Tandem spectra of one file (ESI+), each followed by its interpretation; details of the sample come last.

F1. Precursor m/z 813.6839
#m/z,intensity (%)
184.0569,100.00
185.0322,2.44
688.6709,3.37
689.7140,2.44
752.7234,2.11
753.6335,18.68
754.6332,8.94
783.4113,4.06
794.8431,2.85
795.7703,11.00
Best ion formula, uncertain: C47H94N2O6P+. A better scan would help confirm this. Some main peaks are unassigned, so the spectrum may be mixed. Retention time: 1365 s.

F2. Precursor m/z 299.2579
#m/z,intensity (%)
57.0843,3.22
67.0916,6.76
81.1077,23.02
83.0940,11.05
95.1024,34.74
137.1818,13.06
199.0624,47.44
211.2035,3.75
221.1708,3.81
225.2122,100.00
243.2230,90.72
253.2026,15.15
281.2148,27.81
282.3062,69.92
Best ion formula, uncertain: C18H35O3+. A better scan would help confirm this. Some main peaks are unassigned, so the spectrum may be mixed. Retention time: 1366 s.

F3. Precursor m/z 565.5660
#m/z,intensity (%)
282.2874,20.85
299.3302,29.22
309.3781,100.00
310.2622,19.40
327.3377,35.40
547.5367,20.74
Composition C36H73N2O2+; not identified further. A better scan would help confirm this. Some main peaks are unassigned, so the spectrum may be mixed. Retention time: 1369 s.

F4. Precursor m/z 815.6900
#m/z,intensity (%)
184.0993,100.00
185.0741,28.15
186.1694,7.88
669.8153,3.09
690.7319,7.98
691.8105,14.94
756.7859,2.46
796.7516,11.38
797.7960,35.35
Tentatively the lipid SM 42:2;O2 (C47H93N2O6P, [M+H]+). What was isolated is the M+2 isotope of that ion. Estimated probability 0.59. Retention time: 1379 s.

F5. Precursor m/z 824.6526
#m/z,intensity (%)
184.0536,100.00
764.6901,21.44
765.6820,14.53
Best ion formula, uncertain: C48H91NO7P+. A better scan would help confirm this. Retention time: 1381 s.

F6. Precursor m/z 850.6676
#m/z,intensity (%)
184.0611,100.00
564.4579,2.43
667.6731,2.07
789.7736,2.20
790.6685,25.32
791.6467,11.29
Likely the lipid PC O-42:5 (C50H92NO7P, [M+H]+). A better scan would help confirm this. Estimated probability 0.75. Retention time: 1381 s.

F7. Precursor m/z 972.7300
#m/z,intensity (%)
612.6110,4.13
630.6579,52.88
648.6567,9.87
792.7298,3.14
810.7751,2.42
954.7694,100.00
Best ion formula, uncertain: C54H102NO13+. A better scan would help confirm this. Some main peaks are unassigned, so the spectrum may be mixed. Retention time: 1381 s.

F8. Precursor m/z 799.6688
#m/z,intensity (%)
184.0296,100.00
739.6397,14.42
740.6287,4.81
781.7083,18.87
Best ion formula, uncertain: C46H92N2O6P+. A better scan would help confirm this. Retention time: 1383 s.

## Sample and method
Source: Homo sapiens
MS platform: LTQ Velos ETD
Material: blood plasma
Method: LC-MS/MS lipidomics, positive mode
Title: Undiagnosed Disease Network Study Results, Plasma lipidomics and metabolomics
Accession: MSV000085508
